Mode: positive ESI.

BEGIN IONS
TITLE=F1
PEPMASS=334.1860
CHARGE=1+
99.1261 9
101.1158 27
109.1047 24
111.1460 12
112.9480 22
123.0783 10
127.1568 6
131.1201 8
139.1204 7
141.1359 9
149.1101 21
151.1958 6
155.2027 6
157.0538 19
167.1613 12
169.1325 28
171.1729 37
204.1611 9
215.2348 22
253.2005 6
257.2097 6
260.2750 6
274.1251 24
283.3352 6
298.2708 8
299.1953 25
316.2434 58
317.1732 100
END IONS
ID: Best ion formula, uncertain: C15H28NO7+. This scan alone may not settle the call. Some main peaks are unassigned, so the spectrum may be mixed. Elutes at 8.1 min.

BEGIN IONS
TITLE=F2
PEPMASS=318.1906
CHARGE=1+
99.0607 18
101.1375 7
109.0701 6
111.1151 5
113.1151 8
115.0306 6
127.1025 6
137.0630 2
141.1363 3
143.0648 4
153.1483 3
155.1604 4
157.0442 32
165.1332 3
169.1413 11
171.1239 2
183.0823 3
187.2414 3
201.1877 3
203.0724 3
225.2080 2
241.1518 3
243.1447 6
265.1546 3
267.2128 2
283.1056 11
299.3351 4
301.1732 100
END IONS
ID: Ion formula C15H28NO6+; adduct and structure open. This scan alone may not settle the call. Some main peaks are unassigned, so the spectrum may be mixed. Elutes at 8.2 min.

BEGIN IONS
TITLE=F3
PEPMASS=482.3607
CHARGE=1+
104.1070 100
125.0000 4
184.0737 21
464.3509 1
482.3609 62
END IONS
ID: Probably LPC O-16:0, C24H52NO6P, as [M+H]+. Estimated probability 0.84. Elutes at 8.2 min.
Peaks:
104.1070: C5H14NO+
184.0737: C5H15NO4P+
482.3609: precursor

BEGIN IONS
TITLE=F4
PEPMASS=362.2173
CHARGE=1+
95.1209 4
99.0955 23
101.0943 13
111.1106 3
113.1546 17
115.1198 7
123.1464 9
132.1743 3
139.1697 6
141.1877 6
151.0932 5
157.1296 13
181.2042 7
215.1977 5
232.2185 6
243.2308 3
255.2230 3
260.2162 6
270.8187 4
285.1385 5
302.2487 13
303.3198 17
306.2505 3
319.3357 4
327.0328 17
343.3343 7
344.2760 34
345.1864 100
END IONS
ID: Ion formula C17H32NO7+; adduct and structure open. This scan alone may not settle the call. Some main peaks are unassigned, so the spectrum may be mixed. Elutes at 8.3 min.

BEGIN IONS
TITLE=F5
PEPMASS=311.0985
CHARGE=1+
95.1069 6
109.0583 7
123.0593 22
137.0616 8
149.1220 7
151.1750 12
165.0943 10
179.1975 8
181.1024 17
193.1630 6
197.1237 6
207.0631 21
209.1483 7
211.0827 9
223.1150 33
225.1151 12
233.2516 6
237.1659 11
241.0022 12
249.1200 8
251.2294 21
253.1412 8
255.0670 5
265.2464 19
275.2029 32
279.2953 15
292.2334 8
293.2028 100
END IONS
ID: Likely siloxane background ion. This scan alone may not settle the call. Estimated probability 0.93. Elutes at 8.4 min.

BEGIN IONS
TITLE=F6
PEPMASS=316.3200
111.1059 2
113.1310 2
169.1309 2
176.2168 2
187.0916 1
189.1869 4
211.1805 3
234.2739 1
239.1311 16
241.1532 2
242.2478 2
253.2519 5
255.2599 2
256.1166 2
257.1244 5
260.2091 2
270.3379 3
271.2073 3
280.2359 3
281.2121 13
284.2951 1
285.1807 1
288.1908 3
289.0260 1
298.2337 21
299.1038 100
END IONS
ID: Best ion formula, uncertain: C19H42NO2+. This scan alone may not settle the call. Some main peaks are unassigned, so the spectrum may be mixed. Elutes at 8.4 min.

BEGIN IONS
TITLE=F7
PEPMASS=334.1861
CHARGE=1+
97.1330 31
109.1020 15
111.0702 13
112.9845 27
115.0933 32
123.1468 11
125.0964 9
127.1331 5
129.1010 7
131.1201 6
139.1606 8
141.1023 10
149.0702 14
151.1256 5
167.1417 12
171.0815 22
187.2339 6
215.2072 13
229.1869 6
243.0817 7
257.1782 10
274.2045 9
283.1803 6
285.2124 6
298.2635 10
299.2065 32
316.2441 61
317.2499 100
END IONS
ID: Low-mass fragments fit 141.1023 C7H13N2O+, 125.0964 C8H13O+. Formula: undetermined. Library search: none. Elutes at 8.5 min.

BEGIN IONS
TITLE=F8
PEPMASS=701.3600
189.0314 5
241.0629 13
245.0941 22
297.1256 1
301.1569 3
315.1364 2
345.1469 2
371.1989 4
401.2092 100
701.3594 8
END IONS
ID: Best ion formula, uncertain: C35H59O10P2+. Estimated probability 0.75. Elutes at 8.5 min.
Peaks:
189.0314: C7H10O4P+
241.0629: C11H14O4P+
245.0941: C11H18O4P+
401.2092: C20H34O6P+
701.3594: precursor

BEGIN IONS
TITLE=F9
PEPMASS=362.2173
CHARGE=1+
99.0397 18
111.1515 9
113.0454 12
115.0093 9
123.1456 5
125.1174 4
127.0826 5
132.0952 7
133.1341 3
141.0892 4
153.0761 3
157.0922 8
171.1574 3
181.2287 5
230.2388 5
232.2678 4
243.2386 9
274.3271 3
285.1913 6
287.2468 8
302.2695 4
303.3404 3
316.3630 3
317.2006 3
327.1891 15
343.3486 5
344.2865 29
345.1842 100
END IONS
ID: Ion formula C17H32NO7+; adduct and structure open. This scan alone may not settle the call. Some main peaks are unassigned, so the spectrum may be mixed. Elutes at 8.7 min.

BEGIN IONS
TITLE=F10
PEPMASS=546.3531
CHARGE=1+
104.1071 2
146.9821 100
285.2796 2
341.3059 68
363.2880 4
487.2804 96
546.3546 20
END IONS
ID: Probably LPC 18:0, C26H54NO7P, as [M+Na]+. Estimated probability 0.74. Elutes at 8.7 min.
Peaks:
146.9821: C2H5NaO4P+
341.3059: C21H41O3+
487.2804: C23H45NaO7P+
546.3546: precursor

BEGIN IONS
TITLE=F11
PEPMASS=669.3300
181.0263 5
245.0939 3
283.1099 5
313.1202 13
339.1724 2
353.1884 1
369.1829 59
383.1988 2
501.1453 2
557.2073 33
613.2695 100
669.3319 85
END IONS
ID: Losses from the precursor: C4H8 to 613.2695. Tentative formulas, best first: C34H55O9P2+ (100% of fragment height). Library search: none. Elutes at 8.8 min.

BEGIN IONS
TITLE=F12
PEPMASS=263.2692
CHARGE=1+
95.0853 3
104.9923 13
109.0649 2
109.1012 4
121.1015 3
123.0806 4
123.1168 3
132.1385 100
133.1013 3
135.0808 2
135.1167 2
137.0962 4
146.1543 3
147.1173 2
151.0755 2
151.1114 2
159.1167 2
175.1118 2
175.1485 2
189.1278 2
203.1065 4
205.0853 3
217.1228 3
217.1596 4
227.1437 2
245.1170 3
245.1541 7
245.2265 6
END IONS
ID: Best ion formula, uncertain: C14H35N2O2+. Estimated probability 0.74. Elutes at 8.8 min.
Peaks:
132.1385: C7H18NO+

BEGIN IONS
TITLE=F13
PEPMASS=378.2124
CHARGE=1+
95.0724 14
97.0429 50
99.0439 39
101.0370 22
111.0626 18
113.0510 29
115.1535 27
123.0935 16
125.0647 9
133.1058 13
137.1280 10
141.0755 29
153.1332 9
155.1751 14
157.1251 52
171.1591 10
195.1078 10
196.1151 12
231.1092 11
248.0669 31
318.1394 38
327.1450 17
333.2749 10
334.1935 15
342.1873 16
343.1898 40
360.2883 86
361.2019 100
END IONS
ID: Low-mass fragments fit 99.0439 C5H7O2+. Formula: undetermined. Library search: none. Elutes at 8.9 min.

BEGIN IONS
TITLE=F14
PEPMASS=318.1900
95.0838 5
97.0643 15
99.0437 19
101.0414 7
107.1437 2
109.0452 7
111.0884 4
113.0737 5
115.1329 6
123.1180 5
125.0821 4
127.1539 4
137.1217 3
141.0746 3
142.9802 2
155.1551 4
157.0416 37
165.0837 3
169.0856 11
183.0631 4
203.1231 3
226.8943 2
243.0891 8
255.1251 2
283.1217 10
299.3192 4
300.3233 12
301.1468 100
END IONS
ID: Ion formula C15H28NO6+; adduct and structure open. This scan alone may not settle the call. Some main peaks are unassigned, so the spectrum may be mixed. Elutes at 9.0 min.

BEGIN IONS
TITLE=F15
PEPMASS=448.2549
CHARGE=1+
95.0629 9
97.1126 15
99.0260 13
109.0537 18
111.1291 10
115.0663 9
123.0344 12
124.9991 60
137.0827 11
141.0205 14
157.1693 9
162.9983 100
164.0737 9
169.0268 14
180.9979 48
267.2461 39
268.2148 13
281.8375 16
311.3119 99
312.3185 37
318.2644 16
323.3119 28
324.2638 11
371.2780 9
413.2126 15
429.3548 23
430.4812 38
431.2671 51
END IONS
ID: Low-mass fragments fit 157.1693 C9H21N2+. Formula: undetermined. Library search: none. Elutes at 9.1 min.

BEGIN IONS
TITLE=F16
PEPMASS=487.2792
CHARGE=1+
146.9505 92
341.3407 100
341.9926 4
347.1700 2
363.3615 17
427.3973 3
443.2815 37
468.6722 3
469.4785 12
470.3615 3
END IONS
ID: Best ion formula, uncertain: C23H45NaO7P+. This scan alone may not settle the call. Elutes at 9.2 min.

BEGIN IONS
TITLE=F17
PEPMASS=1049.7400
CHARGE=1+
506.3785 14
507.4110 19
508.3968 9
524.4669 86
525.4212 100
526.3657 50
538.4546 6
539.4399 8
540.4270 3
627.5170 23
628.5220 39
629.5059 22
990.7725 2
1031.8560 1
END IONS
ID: Best ion formula, uncertain: C52H109N2O14P2+. The selected precursor is its M+2 isotope peak. Elutes at 9.2 min.

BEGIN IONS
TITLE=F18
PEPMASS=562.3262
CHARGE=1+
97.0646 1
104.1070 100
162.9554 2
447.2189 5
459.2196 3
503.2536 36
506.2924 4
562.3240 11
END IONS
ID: Tentatively the lipid LPC 18:0 (C26H54NO7P, [M+K]+). Estimated probability 0.69. Elutes at 9.2 min.
Peaks:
104.1070: C5H14NO+
503.2536: C23H45KO7P+
562.3240: precursor

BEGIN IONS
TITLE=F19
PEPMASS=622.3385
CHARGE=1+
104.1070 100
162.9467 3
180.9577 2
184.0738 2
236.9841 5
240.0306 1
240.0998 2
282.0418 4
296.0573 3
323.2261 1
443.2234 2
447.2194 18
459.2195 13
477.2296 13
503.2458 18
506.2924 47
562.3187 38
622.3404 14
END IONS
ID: Losses from the precursor: C2H4O2 to 562.3187. Low-mass fragments fit 104.1070 C5H14NO+. Possible markers: 104.1070 (choline). Formula: undetermined. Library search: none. Elutes at 9.2 min.

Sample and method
Species: Homo sapiens
Instrument: LTQ Velos ETD
Study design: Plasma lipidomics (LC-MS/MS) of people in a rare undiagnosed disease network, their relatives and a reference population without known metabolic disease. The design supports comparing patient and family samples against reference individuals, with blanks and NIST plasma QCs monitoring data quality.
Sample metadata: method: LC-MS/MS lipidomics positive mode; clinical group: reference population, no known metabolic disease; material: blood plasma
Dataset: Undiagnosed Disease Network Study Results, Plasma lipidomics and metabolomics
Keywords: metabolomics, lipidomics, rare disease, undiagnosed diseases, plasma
